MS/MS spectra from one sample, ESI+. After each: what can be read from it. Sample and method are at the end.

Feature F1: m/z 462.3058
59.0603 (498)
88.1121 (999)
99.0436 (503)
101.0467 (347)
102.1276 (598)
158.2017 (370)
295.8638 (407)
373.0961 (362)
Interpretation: Reads as siloxane background ion. A better scan would help confirm this. The spectrum may be mixed. Eluted at 525 s. CE 30.

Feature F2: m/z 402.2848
57.9896 (371)
88.1121 (999) (C5H14N+)
102.1278 (585) (C6H16N+)
349.9869 (392)
Interpretation: Tentative composition C21H40NO6+. The spectrum may be mixed. Eluted at 522 s. CE 30.

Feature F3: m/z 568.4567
81.0695 (29)
102.0913 (70) (C5H12NO+)
123.1166 (295) (C9H15+)
294.3505 (30)
311.2927 (160)
328.3195 (31)
368.3521 (999) (C23H46NO2+)
369.3577 (70)
394.3672 (56) (C25H48NO2+)
568.4569 (438) (precursor)
Interpretation: C33H62NO6+; most likely C33H61NO6 as [M+H]+. No structure assigned. Eluted at 521 s. CE 30.
Structure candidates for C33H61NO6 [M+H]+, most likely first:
  CCCCCCCCCCCCCCCCCC(=O)OCCN1C(C)(C)CC(OC(=O)CCC(=O)O)CC1(C)C (in silico): 21%
  something else: 79%

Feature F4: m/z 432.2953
65.0332 (219)
77.1115 (205)
88.1119 (999) (C5H14N+)
159.0652 (222) (C7H11O4+)
Interpretation: Tentative composition C22H42NO7+. A better scan would help confirm this. The spectrum may be mixed. Eluted at 525 s. CE 30.

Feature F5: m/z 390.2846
57.0697 (68) (C4H9+)
71.0856 (111) (C5H11+)
88.1121 (73) (C5H14N+)
138.1446 (51)
149.0231 (999) (C8H5O3+)
167.0336 (146) (C8H7O4+)
Interpretation: Tentative composition C20H40NO6+. Another ion of the same compound would help confirm this. The spectrum may be mixed. Eluted at 525 s. CE 30.

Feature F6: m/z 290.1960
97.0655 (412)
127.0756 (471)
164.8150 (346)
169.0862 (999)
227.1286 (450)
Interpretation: Tentative composition C14H28NO5+. Much of the strong signal is not assigned to this ion. The spectrum may be mixed. Eluted at 522 s. CE 30.

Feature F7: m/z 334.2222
57.0334 (455) (C3H5O+)
97.0647 (999) (C6H9O+)
101.0595 (453) (C5H9O2+)
109.0642 (371) (C7H9O+)
113.0596 (572) (C6H9O2+)
123.0801 (400) (C8H11O+)
133.1010 (353) (C10H13+)
202.9654 (369)
296.9242 (384)
Interpretation: Tentative composition C16H32NO6+. The spectrum may be mixed. Eluted at 523 s. CE 30.
Structure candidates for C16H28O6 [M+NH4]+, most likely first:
  CCCCOC1C(C2COC(C)(C)O2)OC2OC(C)(C)OC21: 22%
  something else: 78%

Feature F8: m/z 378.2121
57.0334 (704) (C3H5O+)
97.0646 (999) (C6H9O+)
99.0437 (563) (C5H7O2+)
113.0597 (754) (C6H9O2+)
172.0530 (496)
Interpretation: C17H32NO8+; most likely C17H28O8 as [M+NH4]+. No structure assigned. A better scan would help confirm this. Eluted at 520 s. CE 30.
Structure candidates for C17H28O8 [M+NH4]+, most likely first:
  C(OCC(COCC1CO1)(COCC1CO1)COCC1CO1)C1CO1: 34%
  CCC(=O)OCC(COC(=O)CC)(COC(=O)CC)COC(=O)CC: 5%
  something else: 61%

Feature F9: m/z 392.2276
57.0699 (117) (C4H9+)
71.0856 (149) (C5H11+)
88.1119 (158) (C5H14N+)
97.0646 (68) (C6H9O+)
99.0432 (78) (C5H7O2+)
113.0586 (83) (C6H9O2+)
149.0231 (999) (C8H5O3+)
150.0266 (389)
167.0337 (105) (C8H7O4+)
300.0937 (53)
Interpretation: Tentative composition C18H34NO8+. Another ion of the same compound would help confirm this. The spectrum may be mixed. Eluted at 523 s. CE 30.

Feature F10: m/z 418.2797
74.0965 (794) (C4H12N+)
88.1119 (999) (C5H14N+)
153.1514 (503)
163.1635 (529)
167.1507 (494)
Interpretation: Tentative composition C21H40NO7+. A better scan would help confirm this. The spectrum may be mixed. Eluted at 519 s. CE 30.

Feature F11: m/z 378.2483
55.0538 (493) (C4H7+)
57.0225 (429)
57.0333 (561) (C3H5O+)
59.0603 (548)
99.0440 (999) (C5H7O2+)
316.3368 (468)
Interpretation: The ion is C18H36NO7+. A better scan would help confirm this. The spectrum may be mixed. Eluted at 525 s. CE 30.

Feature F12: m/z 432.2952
88.1119 (999) (C5H14N+)
109.1012 (175) (C8H13+)
120.1469 (163)
197.7652 (200)
229.9464 (178)
Interpretation: Tentative composition C22H42NO7+. A better scan would help confirm this. The spectrum may be mixed. Eluted at 519 s. CE 30.

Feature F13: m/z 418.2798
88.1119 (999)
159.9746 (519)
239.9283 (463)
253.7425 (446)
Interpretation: Tentative composition C21H40NO7+. A better scan would help confirm this. Much of the strong signal is not assigned to this ion. The spectrum may be mixed. Eluted at 525 s. CE 30.

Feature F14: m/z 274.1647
111.0442 (534) (C6H7O2+)
193.1224 (999) (C12H17O2+ loss of CH7NO3)
205.9552 (444)
239.1287 (980)
Interpretation: Tentative composition C13H24NO5+. Eluted at 519 s. CE 30.

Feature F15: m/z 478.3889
59.0603 (257)
88.1119 (999) (C5H14N+)
102.8597 (115)
198.1874 (122)
468.8185 (115)
Interpretation: Tentative composition C29H52NO4+. Likely class: Steroids and steroid derivatives. The spectrum may be mixed. Eluted at 520 s. CE 30.

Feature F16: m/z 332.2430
68.9727 (509)
88.1121 (999) (C5H14N+)
169.0858 (944) (C9H13O3+)
170.8775 (502)
288.1326 (570)
Interpretation: Tentative composition C17H34NO5+. The spectrum may be mixed. Eluted at 524 s. CE 30.

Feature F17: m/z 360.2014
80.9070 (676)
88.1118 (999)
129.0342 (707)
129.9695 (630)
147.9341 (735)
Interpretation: Tentative composition C17H30NO7+. Another ion of the same compound would help confirm this. Much of the strong signal is not assigned to this ion. The spectrum may be mixed. Eluted at 523 s. CE 30.

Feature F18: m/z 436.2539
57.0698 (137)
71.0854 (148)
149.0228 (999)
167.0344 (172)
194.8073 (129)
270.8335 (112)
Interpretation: By mass alone: 71.0854 C5H11+, 57.0698 C4H9+. The spectrum may be mixed. Eluted at 520 s. CE 30.

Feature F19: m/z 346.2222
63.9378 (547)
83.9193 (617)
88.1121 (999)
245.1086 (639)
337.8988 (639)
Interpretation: Tentative composition C17H32NO6+. A better scan would help confirm this. Much of the strong signal is not assigned to this ion. Eluted at 520 s. CE 30.

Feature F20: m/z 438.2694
89.0596 (791) (C4H9O2+)
133.0859 (999) (C6H13O3+)
239.1482 (558) (C10H23O6+)
340.6664 (585)
Interpretation: Tentative composition C20H40NO9+. The spectrum may be mixed. Eluted at 525 s. CE 30.

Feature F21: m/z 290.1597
101.0598 (581) (C5H9O2+)
159.0710 (284)
167.1074 (368)
169.0862 (999) (C9H13O3+)
185.1165 (287) (C10H17O3+)
227.1264 (412) (C12H19O4+ loss of CH5NO2)
235.2776 (285)
Interpretation: C13H24NO6+; most likely C13H20O6 as [M+NH4]+. No structure assigned. The spectrum may be mixed. Eluted at 523 s. CE 30.

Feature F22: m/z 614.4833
87.9131 (335)
89.0597 (884) (C4H9O2+)
133.0859 (999) (C6H13O3+)
230.8005 (331)
509.4850 (312)
516.2772 (290)
Interpretation: Tentative composition C31H68NO10+. Eluted at 524 s. CE 30.
Structure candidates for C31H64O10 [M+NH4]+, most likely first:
  CCCCCCCCCCCCCOCCOCCOCCOCCOCCOCCOCCOCCOCCO: 16%
  something else: 84%

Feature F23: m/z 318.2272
97.0650 (616) (C6H9O+)
99.0439 (557) (C5H7O2+)
101.0597 (999) (C5H9O2+)
115.0750 (902) (C6H11O2+)
129.8239 (510)
157.0852 (646) (C8H13O3+)
Interpretation: Tentative composition C16H32NO5+. A better scan would help confirm this. The spectrum may be mixed. Eluted at 519 s. CE 30.

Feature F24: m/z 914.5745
218.0634 (295)
244.8223 (281)
353.3073 (550) (C25H39N+•)
466.3327 (306)
637.5192 (999) (C42H69O4+)
Interpretation: Tentative composition C48H85NO13P+. Eluted at 522 s. CE 30.

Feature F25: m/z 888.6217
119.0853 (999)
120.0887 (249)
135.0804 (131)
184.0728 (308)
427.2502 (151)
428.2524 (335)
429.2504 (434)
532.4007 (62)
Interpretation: By mass alone: 135.0804 C9H11O+, 119.0853 C9H11+. The spectrum may be mixed. Eluted at 519 s. CE 30.

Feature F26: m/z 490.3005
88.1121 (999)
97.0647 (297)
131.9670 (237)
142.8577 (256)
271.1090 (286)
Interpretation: By mass alone: 97.0647 C6H9O+, 88.1121 C5H14N+. The spectrum may be mixed. Eluted at 522 s. CE 30.

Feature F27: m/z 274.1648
64.9872 (527) (HO4+)
113.0589 (669) (C6H9O2+)
141.0779 (598)
193.1221 (999) (C12H17O2+ loss of CH7NO3)
239.1275 (666) (C13H19O4+ loss of H2O + NH3)
Interpretation: Tentative composition C13H24NO5+. The spectrum may be mixed. Eluted at 525 s. CE 30.

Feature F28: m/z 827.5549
102.0550 (355) (C4H8NO2+)
126.0286 (298)
146.9821 (500)
184.0733 (961) (C5H15NO4P+)
281.7801 (223)
327.2884 (365) (C20H39O3+)
611.5005 (999)
645.4833 (365)
692.2449 (277)
Interpretation: Tentative composition C44H80N2O10P+. Another ion of the same compound would help confirm this. Eluted at 522 s. CE 30.

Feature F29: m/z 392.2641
57.0699 (95) (C4H9+)
58.0730 (47)
71.0855 (142) (C5H11+)
88.1119 (80) (C5H14N+)
97.0649 (96) (C6H9O+)
101.0599 (54) (C5H9O2+)
149.0232 (999) (C8H5O3+)
150.0263 (424)
167.0333 (85) (C8H7O4+)
214.0187 (58)
Interpretation: Tentative composition C19H38NO7+. Another ion of the same compound would help confirm this. The spectrum may be mixed. Eluted at 520 s. CE 30.

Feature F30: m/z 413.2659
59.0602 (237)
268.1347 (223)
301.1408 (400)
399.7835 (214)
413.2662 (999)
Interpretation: Tentative composition C24H38NaO4+. A better scan would help confirm this. Eluted at 525 s. CE 30.

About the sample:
Species: Caenorhabditis elegans
Mass spectrometer: Thermo Orbitrap ID-X Tribrid
Study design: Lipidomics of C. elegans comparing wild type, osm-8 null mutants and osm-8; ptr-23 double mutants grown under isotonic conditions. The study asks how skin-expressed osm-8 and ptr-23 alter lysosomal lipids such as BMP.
Method: positive mode lipidomics, C18
Time: day 1 adult
Genotype: osm-8(dr170) mutant
Medium: NGM plates with OP50, 51 mM NaCl
Material: whole worms (day 1 adults)
Dataset: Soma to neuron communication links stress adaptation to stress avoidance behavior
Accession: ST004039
